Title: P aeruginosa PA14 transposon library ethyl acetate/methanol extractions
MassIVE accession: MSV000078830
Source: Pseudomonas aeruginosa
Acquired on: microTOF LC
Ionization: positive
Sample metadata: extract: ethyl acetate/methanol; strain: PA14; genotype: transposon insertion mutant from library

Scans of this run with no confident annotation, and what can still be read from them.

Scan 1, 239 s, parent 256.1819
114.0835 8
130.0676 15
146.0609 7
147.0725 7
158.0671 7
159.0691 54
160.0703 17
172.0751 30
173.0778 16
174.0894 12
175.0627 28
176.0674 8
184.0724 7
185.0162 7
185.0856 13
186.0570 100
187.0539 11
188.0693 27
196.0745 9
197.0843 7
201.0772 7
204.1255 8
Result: Reads as calcium adduct ion (CaC12H28N2O+). A better scan would help confirm this.

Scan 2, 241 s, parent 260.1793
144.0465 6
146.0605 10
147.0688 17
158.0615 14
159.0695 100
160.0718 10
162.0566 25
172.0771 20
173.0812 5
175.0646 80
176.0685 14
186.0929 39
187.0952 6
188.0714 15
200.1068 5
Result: Ion formula probably C15H22N3O+. The call may need more than this one scan.
Ranked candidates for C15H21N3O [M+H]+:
- 0.10 NC(=O)CCCCCCCc1nc2ccccc2[nH]1 (in silico)
- 0.90 other

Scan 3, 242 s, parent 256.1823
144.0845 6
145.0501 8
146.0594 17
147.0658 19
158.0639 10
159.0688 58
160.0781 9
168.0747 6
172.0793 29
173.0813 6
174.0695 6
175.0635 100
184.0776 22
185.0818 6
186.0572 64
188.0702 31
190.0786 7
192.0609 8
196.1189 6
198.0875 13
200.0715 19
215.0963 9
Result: Reads as calcium adduct ion (CaC12H28N2O+).

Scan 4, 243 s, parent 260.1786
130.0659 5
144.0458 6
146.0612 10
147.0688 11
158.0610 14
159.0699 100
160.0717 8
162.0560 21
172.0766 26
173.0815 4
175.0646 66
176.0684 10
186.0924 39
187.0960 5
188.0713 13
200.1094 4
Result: Ion formula probably C15H22N3O+. The call may need more than this one scan.

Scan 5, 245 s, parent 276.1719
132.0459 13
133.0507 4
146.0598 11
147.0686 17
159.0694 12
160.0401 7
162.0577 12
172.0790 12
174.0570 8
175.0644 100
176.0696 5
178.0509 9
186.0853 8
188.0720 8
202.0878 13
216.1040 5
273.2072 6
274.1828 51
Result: Ion formula probably C15H22N3O2+. The call may need more than this one scan.
Ranked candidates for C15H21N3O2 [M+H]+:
- 0.12 3-(4-aminobutyl)-6-benzylpiperazine-2,5-dione, NCCCCC1NC(=O)C(Cc2ccccc2)NC1=O
- 0.88 other

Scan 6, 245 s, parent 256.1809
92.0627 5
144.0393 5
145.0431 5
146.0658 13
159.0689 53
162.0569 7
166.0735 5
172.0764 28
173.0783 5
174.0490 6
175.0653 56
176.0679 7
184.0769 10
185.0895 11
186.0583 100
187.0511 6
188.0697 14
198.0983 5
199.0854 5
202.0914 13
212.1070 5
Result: Reads as calcium adduct ion (CaC12H28N2O+). A better scan would help confirm this.

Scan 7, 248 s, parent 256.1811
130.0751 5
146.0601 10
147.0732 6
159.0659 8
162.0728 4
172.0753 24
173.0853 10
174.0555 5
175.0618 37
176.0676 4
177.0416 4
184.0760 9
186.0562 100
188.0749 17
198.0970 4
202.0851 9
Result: Reads as calcium adduct ion (CaC12H28N2O+). A better scan would help confirm this.

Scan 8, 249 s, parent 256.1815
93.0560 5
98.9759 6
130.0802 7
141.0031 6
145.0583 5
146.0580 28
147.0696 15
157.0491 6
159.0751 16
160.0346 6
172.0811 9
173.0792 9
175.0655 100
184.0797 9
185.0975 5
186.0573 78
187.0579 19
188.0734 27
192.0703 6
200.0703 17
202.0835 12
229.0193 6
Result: Reads as calcium adduct ion (CaC12H28N2O+). A better scan would help confirm this.

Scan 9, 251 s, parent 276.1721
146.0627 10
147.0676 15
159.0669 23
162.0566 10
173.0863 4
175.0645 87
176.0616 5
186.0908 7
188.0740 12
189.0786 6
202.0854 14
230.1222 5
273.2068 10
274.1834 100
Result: Ion formula probably C15H22N3O2+. The call may need more than this one scan.
Ranked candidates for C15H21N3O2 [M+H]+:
- 0.12 3-(4-aminobutyl)-6-benzylpiperazine-2,5-dione, NCCCCC1NC(=O)C(Cc2ccccc2)NC1=O
- 0.88 other

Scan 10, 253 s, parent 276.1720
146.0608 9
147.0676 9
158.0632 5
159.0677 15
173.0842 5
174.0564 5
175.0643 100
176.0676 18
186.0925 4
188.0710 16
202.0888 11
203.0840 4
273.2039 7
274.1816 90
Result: Ion formula probably C15H22N3O2+. The call may need more than this one scan.
Ranked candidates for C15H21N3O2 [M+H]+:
- 0.14 3-(4-aminobutyl)-6-benzylpiperazine-2,5-dione, NCCCCC1NC(=O)C(Cc2ccccc2)NC1=O
- 0.86 other

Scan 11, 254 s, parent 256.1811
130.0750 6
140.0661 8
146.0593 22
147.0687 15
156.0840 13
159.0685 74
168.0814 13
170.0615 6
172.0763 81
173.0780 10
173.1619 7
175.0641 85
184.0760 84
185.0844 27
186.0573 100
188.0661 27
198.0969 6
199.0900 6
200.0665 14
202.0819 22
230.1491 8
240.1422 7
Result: Reads as calcium adduct ion (CaC12H28N2O+). A better scan would help confirm this.

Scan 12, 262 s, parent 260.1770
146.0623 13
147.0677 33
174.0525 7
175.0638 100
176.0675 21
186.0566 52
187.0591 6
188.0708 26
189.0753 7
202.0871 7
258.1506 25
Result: Reads as calcium adduct ion (CaC11H28N2O2+).

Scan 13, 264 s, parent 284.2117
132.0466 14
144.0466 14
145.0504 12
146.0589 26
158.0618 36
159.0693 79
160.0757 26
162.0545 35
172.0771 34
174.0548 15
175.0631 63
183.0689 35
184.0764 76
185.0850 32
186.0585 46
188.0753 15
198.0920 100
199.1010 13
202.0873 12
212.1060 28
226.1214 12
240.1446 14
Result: Reads as calcium adduct ion (CaC14H32N2O+).

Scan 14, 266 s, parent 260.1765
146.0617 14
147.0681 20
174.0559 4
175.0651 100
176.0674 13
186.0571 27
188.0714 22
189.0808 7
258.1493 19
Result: Reads as calcium adduct ion (CaC11H28N2O2+).

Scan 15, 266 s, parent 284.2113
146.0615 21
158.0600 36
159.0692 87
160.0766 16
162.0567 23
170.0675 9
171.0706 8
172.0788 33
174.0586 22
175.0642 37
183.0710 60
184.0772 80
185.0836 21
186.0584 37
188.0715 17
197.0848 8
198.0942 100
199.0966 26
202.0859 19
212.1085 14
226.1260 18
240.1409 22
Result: Reads as calcium adduct ion (CaC14H32N2O+).

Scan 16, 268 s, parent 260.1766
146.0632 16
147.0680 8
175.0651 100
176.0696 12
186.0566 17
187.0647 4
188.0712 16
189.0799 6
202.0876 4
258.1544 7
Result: Reads as calcium adduct ion (CaC11H28N2O2+).

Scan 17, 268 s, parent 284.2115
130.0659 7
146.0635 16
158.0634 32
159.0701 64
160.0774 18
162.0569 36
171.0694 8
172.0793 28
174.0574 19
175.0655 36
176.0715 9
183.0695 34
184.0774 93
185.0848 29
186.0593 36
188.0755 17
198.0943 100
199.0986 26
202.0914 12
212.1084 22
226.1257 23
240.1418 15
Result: Reads as calcium adduct ion (CaC14H32N2O+).

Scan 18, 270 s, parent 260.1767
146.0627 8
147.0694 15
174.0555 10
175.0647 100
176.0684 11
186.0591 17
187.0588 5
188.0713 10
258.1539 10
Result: Reads as calcium adduct ion (CaC11H28N2O2+).

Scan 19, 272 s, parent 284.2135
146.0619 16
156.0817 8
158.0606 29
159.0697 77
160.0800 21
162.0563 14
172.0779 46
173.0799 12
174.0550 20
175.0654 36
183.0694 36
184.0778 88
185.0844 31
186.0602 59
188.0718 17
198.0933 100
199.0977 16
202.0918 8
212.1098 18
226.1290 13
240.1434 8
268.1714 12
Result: Reads as calcium adduct ion (CaC14H32N2O+).

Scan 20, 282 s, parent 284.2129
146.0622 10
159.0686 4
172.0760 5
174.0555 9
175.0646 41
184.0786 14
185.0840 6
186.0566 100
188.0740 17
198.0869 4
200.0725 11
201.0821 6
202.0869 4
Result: Reads as calcium adduct ion (CaC14H32N2O+).

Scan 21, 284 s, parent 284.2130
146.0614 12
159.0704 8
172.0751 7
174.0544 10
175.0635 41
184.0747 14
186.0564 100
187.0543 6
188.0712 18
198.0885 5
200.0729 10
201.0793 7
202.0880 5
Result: Reads as calcium adduct ion (CaC14H32N2O+). A better scan would help confirm this.

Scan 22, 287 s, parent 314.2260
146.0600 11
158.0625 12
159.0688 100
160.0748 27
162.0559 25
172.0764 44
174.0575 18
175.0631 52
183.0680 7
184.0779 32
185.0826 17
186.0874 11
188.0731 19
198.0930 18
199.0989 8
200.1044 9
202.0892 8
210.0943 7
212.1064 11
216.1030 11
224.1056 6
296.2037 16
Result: Reads as calcium adduct ion (CaC17H33NNa+).
